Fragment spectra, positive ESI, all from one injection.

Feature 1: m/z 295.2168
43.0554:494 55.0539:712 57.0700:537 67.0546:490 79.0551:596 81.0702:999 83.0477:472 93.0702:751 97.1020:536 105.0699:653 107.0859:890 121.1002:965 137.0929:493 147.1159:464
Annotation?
Low-mass fragments fit 147.1159 C11H15+, 121.1002 C9H13+, 107.0859 C8H11+, 105.0699 C8H9+, 93.0702 C7H9+, 81.0702 C6H9+, 67.0546 C5H7+, 57.0700 C4H9+, 55.0539 C4H7+.

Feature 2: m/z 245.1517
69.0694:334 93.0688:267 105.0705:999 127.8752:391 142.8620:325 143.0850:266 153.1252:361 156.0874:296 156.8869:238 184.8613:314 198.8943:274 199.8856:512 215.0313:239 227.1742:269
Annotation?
Low-mass fragments fit 143.0850 C11H11+, 105.0705 C8H9+, 69.0694 C5H9+.

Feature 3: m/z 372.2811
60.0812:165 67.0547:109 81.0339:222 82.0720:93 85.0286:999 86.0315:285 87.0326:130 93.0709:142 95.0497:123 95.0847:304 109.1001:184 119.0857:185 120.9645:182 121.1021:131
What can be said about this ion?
Low-mass fragments fit 119.0857 C9H11+, 95.0847 C7H11+, 95.0497 C6H7O+, 85.0286 C4H5O2+, 81.0339 C5H5O+, 67.0547 C5H7+, 60.0812 C3H10N+. Often a marker: 85.0286 (the acylcarnitine marker); isomers are possible.

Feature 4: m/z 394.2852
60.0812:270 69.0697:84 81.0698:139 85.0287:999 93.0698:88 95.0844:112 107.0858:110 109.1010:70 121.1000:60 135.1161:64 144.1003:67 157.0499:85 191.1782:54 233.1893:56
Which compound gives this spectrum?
Low-mass fragments fit 135.1161 C10H15+, 109.1010 C8H13+, 107.0858 C8H11+, 93.0698 C7H9+, 85.0287 C4H5O2+, 81.0698 C6H9+, 69.0697 C5H9+, 60.0812 C3H10N+. Often a marker: 85.0287 (the acylcarnitine marker); isomers are possible.

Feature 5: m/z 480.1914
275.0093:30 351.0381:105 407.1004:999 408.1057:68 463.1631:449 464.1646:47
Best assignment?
Best ion formula, uncertain: C20H36NO8P2+.
Candidates for C20H32O8P2 [M+NH4]+, with the chance of each: COP1(=O)OCC2(CO1)COP(=O)(Oc1ccc(C(C)(C)C)cc1C(C)(C)C)OC2 (in silico) (12%) | other (88%)
Annotated peaks: 463.1631: C20H33O8P2+ (loss of NH3) | 407.1004: C16H25O8P2+ (loss of C4H11N) | 351.0381: C12H17O8P2+ (loss of C8H19N)

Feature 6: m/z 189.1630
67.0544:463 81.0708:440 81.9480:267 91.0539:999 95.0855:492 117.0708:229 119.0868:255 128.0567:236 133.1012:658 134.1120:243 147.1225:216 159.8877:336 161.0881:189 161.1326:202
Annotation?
The ion is C14H21+.

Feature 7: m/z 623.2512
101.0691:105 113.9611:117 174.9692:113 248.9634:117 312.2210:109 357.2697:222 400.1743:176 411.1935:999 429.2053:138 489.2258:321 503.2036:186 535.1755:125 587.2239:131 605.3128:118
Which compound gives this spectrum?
Unassigned.

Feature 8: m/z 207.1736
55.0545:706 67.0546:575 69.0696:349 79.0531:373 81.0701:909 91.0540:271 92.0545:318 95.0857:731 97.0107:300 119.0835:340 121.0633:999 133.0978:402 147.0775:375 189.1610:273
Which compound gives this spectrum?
The ion is C14H23O+.

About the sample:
Sample origin: Homo sapiens
MS platform: 6545 Q-TOF LC/MS
Project: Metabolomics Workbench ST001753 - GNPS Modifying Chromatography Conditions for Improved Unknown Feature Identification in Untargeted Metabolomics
Tags: GNPS
